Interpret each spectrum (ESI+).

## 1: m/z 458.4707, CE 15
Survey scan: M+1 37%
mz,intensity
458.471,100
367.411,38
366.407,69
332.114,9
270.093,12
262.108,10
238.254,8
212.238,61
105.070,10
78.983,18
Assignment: Ion C32H60N+, likely [M]+ of C32H60N; structure open. Likely class: Benzene and substituted derivatives. Eluted at 591 s.
Candidates, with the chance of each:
- benzyl-didodecyl-methylazanium, CCCCCCCCCCCC[N+](C)(CCCCCCCCCCCC)Cc1ccccc1 as [M]+, p=45%
- N-dodecyl-N-(2-phenylethyl)dodecan-1-amine, CCCCCCCCCCCCN(CCCCCCCCCCCC)CCc1ccccc1 as [M+H]+, p=5%
- N-benzyl-N-methyltetracosan-1-amine, CCCCCCCCCCCCCCCCCCCCCCCCN(C)Cc1ccccc1 as [M+H]+, p=4%
- other, p=46%
Fragment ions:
- 105.070 C8H9+
- 212.238 C14H30N+
- 238.254 C16H32N+
- 366.407 C25H52N+ (C7H8 lost)
- 458.471 C32H60N+ precursor

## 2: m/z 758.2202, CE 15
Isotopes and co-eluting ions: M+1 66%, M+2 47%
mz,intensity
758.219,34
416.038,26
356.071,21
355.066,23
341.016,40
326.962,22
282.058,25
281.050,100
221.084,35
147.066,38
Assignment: Reads as siloxane background ion. Eluted at 592 s.

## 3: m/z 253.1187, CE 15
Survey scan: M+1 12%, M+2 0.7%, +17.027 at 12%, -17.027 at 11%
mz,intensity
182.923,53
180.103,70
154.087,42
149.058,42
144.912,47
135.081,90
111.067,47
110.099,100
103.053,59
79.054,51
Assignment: Fragments with one fitting formula: 154.087 C8H12NO2+, 79.054 C6H7+. Formula: undetermined. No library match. Eluted at 594 s.

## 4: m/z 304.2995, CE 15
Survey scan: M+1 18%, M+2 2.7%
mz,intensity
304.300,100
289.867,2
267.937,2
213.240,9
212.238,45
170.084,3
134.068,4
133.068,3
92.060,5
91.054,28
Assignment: Tentatively Benzododecinium, CCCCCCCCCCCC[N+](C)(C)Cc1ccccc1 or a related isomer (C21H38N, [M]+). Likely class: Benzene and substituted derivatives. A better scan would help confirm this. Eluted at 595 s.
Candidates, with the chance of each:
- Benzododecinium, CCCCCCCCCCCC[N+](C)(C)Cc1ccccc1 as [M]+, p=58%
- N-benzyltetradecan-1-amine, CCCCCCCCCCCCCCNCc1ccccc1 as [M+H]+, p=3%
- other, p=39%
Fragment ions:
- 91.054 C7H7+
- 212.238 C14H30N+ (C7H8 lost)
- 304.300 C21H38N+ precursor

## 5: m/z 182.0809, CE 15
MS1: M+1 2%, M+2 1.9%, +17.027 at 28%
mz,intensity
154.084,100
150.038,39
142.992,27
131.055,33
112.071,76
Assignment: Tentative composition C9H12NO3+. A better scan would help confirm this. Eluted at 595 s.

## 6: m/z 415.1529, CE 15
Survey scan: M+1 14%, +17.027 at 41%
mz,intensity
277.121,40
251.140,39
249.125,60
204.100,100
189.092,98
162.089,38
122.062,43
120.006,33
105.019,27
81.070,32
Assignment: Fragments with one fitting formula: 81.070 C6H9+. Formula: undetermined. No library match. Eluted at 596 s.

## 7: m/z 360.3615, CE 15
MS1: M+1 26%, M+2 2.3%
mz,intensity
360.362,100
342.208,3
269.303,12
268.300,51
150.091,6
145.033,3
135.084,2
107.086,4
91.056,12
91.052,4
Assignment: Tentatively Cetalkonium, CCCCCCCCCCCCCCCC[N+](C)(C)Cc1ccccc1 or a related isomer (C25H46N, [M]+). Eluted at 599 s.
Candidates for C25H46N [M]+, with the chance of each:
- Cetalkonium, CCCCCCCCCCCCCCCC[N+](C)(C)Cc1ccccc1, p=62%
- other, p=38%
Fragment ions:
- 91.052 C7H7+
- 107.086 C8H11+
- 268.300 C18H38N+ (C7H8 lost)
- 360.362 C25H46N+ precursor

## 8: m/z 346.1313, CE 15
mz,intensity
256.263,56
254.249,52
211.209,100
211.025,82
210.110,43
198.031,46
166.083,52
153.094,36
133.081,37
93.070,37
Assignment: Formula: undetermined. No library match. The spectrum may be mixed. Eluted at 599 s.

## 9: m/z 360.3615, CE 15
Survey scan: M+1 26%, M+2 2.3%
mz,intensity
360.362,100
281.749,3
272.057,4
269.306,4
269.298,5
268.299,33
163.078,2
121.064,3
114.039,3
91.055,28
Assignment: Tentatively Cetalkonium, CCCCCCCCCCCCCCCC[N+](C)(C)Cc1ccccc1 or a related isomer (C25H46N, [M]+). Likely class: Benzene and substituted derivatives. Eluted at 599 s.
Candidates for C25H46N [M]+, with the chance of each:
- Cetalkonium, CCCCCCCCCCCCCCCC[N+](C)(C)Cc1ccccc1, p=62%
- benzyl-ethyl-methyl-pentadecylazanium, CCCCCCCCCCCCCCC[N+](C)(CC)Cc1ccccc1, p=11%
- benzyl-decyl-heptyl-methylazanium, CCCCCCCCCC[N+](C)(CCCCCCC)Cc1ccccc1, p=3%
- other, p=24%
Fragment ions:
- 91.055 C7H7+
- 268.299 C18H38N+ (C7H8 lost)
- 360.362 C25H46N+ precursor

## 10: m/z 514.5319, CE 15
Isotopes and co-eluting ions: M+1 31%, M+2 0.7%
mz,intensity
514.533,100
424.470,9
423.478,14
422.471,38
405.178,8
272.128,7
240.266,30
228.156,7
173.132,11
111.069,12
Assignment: Candidate ion formulas, none certain: C36H68N+ (35% of fragment height). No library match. Eluted at 600 s.

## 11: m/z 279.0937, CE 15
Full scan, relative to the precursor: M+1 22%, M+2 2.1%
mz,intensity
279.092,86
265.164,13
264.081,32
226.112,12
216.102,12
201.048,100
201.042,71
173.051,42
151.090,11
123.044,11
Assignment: [M+H]+ of C18H15OP; best candidate, uncertain: Triphenylphosphine oxide, O=P(c1ccccc1)(c1ccccc1)c1ccccc1. Eluted at 600 s.

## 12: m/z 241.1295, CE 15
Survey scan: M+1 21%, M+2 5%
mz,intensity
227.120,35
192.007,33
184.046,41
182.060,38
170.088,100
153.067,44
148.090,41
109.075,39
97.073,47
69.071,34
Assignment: Tentative composition C10H17N4O3+. Much of the strong signal is not assigned to this ion. Eluted at 600 s.

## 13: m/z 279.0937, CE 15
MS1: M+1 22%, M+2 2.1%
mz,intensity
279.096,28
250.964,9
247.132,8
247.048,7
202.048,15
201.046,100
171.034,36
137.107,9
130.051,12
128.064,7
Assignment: [M+H]+ of C18H15OP; best candidate, uncertain: Triphenylphosphine oxide, O=P(c1ccccc1)(c1ccccc1)c1ccccc1. Likely class: Benzene and substituted derivatives. Eluted at 601 s.
Candidates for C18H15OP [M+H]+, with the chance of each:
- Triphenylphosphine oxide, O=P(c1ccccc1)(c1ccccc1)c1ccccc1, p=69%
- other, p=31%
Fragment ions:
- 201.046 C12H10OP+ (C6H6 lost)

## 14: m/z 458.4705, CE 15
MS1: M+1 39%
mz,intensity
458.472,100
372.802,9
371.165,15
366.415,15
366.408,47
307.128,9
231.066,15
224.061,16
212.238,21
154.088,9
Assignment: Tentative composition C32H60N+. Eluted at 601 s.

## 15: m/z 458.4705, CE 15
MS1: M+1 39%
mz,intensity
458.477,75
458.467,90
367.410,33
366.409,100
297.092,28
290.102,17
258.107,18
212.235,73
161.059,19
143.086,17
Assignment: Likely benzyl-didodecyl-methylazanium, CCCCCCCCCCCC[N+](C)(CCCCCCCCCCCC)Cc1ccccc1 or a close isomer (C32H60N, [M]+). Eluted at 602 s.

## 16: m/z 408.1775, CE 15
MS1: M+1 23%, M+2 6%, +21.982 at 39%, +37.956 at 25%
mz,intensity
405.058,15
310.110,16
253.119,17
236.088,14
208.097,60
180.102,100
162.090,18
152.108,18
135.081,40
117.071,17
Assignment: Candidate ion formulas, none certain: C24H26NO5+ (84% of fragment height). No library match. Eluted at 602 s.

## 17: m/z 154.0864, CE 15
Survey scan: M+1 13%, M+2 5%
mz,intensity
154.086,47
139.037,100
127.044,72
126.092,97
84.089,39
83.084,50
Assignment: Tentative composition C8H12NO2+. Much of the strong signal is not assigned to this ion. Eluted at 603 s.

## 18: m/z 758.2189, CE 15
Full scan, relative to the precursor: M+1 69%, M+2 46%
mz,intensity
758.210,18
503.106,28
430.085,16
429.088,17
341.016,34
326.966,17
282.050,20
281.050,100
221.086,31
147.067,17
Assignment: Reads as siloxane background ion. A better scan would help confirm this. Eluted at 604 s.

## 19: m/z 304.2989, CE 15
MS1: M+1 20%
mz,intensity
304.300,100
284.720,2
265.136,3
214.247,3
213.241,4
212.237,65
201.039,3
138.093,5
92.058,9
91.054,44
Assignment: Composition C21H38N+; not identified further. Likely class: Benzene and substituted derivatives. A better scan would help confirm this. Eluted at 605 s.
Fragment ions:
- 91.054 C7H7+
- 212.237 C14H30N+ (C7H8 lost)
- 304.300 C21H38N+ precursor

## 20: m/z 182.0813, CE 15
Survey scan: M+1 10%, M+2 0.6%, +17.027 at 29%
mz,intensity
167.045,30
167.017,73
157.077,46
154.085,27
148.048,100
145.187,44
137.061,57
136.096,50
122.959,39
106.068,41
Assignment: Losses from the precursor: CO to 154.085, CH3NO to 137.061. Fragments with one fitting formula: 136.096 C5H14NO3+. Formula: undetermined. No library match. Eluted at 605 s.

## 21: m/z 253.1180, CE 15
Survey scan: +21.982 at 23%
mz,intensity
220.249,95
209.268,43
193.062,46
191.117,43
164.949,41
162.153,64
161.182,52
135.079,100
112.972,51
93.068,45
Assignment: Formula: undetermined. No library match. Eluted at 606 s.

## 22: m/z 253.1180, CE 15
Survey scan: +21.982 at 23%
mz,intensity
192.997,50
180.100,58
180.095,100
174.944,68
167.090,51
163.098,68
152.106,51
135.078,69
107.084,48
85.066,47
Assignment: Formula: undetermined. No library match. Eluted at 606 s.

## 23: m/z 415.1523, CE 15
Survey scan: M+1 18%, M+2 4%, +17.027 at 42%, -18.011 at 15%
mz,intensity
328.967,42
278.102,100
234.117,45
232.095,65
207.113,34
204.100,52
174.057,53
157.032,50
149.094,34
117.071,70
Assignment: Candidate ion formulas, none certain: C18H27N2O7S+ (87% of fragment height). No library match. Eluted at 607 s.

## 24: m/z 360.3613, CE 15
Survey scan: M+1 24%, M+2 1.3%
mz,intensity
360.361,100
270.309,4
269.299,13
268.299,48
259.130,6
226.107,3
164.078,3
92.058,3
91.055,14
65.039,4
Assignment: Tentatively Cetalkonium, CCCCCCCCCCCCCCCC[N+](C)(C)Cc1ccccc1 or a related isomer (C25H46N, [M]+). Likely class: Benzene and substituted derivatives. Eluted at 608 s.
Candidates, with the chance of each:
- Cetalkonium, CCCCCCCCCCCCCCCC[N+](C)(C)Cc1ccccc1 as [M]+, p=62%
- N-benzyloctadecan-1-amine, CCCCCCCCCCCCCCCCCCNCc1ccccc1 as [M+H]+, p=3%
- other, p=35%
Fragment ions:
- 65.039 C5H5+
- 91.055 C7H7+
- 268.299 C18H38N+ (C7H8 lost)
- 360.361 C25H46N+ precursor

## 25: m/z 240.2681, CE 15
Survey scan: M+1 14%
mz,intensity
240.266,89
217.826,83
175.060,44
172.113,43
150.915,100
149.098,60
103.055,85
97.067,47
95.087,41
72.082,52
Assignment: Tentative composition C16H34N+. May be an in-source fragment. Much of the strong signal is not assigned to this ion. Eluted at 609 s.

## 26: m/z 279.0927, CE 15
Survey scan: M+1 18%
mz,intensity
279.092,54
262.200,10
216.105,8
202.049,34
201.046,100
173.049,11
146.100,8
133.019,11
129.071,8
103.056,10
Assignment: [M+H]+ of C18H15OP; best candidate, uncertain: Triphenylphosphine oxide, O=P(c1ccccc1)(c1ccccc1)c1ccccc1. Likely class: Benzene and substituted derivatives. Eluted at 610 s.
Candidates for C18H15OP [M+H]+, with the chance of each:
- Triphenylphosphine oxide, O=P(c1ccccc1)(c1ccccc1)c1ccccc1, p=62%
- other, p=38%
Fragment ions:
- 201.046 C12H10OP+ (C6H6 lost)
- 279.092 C18H16OP+ precursor

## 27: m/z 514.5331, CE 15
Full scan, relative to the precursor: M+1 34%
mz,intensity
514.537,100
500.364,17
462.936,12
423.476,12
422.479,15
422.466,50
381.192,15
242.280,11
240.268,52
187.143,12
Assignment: Tentative composition C36H68N+. Eluted at 612 s.

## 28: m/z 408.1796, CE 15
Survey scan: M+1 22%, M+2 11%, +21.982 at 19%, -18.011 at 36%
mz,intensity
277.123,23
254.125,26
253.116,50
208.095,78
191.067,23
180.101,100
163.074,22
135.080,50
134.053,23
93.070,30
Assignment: Fragments with one fitting formula: 93.070 C7H9+. Formula: undetermined. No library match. Eluted at 613 s.

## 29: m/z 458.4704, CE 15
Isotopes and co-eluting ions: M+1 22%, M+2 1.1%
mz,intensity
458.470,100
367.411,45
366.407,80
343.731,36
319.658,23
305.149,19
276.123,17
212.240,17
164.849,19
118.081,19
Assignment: Ion C32H60N+, likely [M]+ of C32H60N; structure open. Much of the strong signal is not assigned to this ion. Eluted at 614 s.

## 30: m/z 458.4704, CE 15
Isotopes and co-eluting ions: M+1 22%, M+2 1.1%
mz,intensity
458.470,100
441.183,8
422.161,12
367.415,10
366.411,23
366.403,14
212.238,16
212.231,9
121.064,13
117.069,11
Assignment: Tentative composition C32H60N+. A better scan would help confirm this. Eluted at 614 s.

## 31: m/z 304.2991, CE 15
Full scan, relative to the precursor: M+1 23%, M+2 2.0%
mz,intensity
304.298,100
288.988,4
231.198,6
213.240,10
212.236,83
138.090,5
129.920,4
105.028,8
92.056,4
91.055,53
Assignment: Tentatively Benzododecinium, CCCCCCCCCCCC[N+](C)(C)Cc1ccccc1 or a related isomer (C21H38N, [M]+). Likely class: Benzene and substituted derivatives. A better scan would help confirm this. Eluted at 615 s.
Candidates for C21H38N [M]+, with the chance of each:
- Benzododecinium, CCCCCCCCCCCC[N+](C)(C)Cc1ccccc1, p=58%
- other, p=42%
Fragment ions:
- 91.055 C7H7+
- 212.236 C14H30N+ (C7H8 lost)
- 304.298 C21H38N+ precursor

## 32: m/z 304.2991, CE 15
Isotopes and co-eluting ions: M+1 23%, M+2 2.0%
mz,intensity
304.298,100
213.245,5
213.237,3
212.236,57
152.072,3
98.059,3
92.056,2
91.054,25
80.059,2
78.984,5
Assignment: Tentatively Benzododecinium, CCCCCCCCCCCC[N+](C)(C)Cc1ccccc1 or a related isomer (C21H38N, [M]+). Likely class: Benzene and substituted derivatives. A better scan would help confirm this. Eluted at 615 s.
Candidates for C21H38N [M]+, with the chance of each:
- Benzododecinium, CCCCCCCCCCCC[N+](C)(C)Cc1ccccc1, p=58%
- other, p=42%
Fragment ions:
- 91.054 C7H7+
- 212.236 C14H30N+ (C7H8 lost)
- 304.298 C21H38N+ precursor

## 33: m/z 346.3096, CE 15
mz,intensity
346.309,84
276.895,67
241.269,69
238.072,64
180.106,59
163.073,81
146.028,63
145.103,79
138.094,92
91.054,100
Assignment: Formula: undetermined. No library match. The spectrum may be mixed. Eluted at 615 s.

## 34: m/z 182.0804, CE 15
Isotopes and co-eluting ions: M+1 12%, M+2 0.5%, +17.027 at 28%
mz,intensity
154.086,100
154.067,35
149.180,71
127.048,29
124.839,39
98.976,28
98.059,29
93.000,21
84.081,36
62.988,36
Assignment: Losses from the precursor: CO to 154.086. Fragments with one fitting formula: 84.081 C5H10N+. Possible markers: 84.081 (lysine or pipecolate immonium). Formula: undetermined. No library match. Eluted at 616 s.

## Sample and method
MS platform: Waters SYNAPT G2-S
